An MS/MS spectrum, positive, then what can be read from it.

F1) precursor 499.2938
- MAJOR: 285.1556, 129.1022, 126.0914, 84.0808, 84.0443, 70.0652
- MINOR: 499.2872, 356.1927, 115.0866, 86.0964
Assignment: Fragments with one fitting formula: 115.0866 C5H11N2O+, 86.0964 C5H12N+, 84.0808 C5H10N+, 84.0443 C4H6NO+, 70.0652 C4H8N+. tR 3.4 min.

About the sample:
Species: Homo sapiens
Acquired on: Q Exactive
Clinical group: cystic fibrosis
Treatment: before Trikafta
Title: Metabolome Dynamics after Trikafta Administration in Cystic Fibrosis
